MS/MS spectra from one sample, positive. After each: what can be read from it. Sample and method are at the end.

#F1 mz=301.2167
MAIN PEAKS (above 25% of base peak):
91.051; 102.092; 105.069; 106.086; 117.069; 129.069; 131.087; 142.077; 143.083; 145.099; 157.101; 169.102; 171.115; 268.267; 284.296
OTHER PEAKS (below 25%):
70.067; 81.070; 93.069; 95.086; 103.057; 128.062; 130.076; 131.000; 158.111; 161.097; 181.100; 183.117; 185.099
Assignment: Fragments with one fitting formula: 169.102 C13H13+, 157.101 C12H13+, 95.086 C7H11+, 93.069 C7H9+, 81.070 C6H9+. RT 6.4 min.

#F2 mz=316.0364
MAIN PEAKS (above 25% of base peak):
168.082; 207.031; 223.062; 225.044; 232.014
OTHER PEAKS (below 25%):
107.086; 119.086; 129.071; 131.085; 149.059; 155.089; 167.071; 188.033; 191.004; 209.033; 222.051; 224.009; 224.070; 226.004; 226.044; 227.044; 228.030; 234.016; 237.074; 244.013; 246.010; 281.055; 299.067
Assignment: Reads as siloxane background ion. Confidence 0.95. RT 6.6 min.

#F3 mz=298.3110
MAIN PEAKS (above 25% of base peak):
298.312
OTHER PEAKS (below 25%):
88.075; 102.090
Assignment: Composition C19H40NO+; not identified further. A better scan would help confirm this. RT 9.3 min.

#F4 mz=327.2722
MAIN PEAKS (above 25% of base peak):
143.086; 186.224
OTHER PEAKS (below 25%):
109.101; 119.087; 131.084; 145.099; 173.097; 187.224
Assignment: Fragments with one fitting formula: 109.101 C8H13+. RT 7.8 min.

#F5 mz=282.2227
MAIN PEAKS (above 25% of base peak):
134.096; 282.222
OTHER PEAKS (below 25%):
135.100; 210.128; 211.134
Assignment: [M+H]+ of C20H27N; best candidate, uncertain: N-phenyl-4-(2,4,4-trimethylpentan-2-yl)aniline, CC(C)(C)CC(C)(C)c1ccc(Nc2ccccc2)cc1. Class: Benzene and substituted derivatives. Confidence 0.58. RT 8.8 min.
Peaks: 282.222 precursor | 210.128 C15H16N+ (C5H12 lost) | 134.096 C9H12N+
Candidates for C20H27N [M+H]+, with the chance of each: N-phenyl-4-(2,4,4-trimethylpentan-2-yl)aniline, CC(C)(C)CC(C)(C)c1ccc(Nc2ccccc2)cc1 58% | DBDPA, CC(C)(C)c1ccc(Nc2ccc(C(C)(C)C)cc2)cc1 10% | 4-(2-methylheptan-2-yl)-N-phenylaniline, CCCCCC(C)(C)c1ccc(Nc2ccccc2)cc1 6% | something else 26%

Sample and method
Organism: Homo sapiens
Acquired on: maXis
Study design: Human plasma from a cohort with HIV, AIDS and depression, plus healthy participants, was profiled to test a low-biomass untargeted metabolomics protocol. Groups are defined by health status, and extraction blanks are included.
Sample metadata: extract: ethanol-water (9:1); material: blood plasma; clinical group: AIDS; method: C18 reverse phase, positive ESI, Bruker maXis Impact HD
Study: U19 - HNRC Plasma HIV and Depression - Updated Project - ReDU
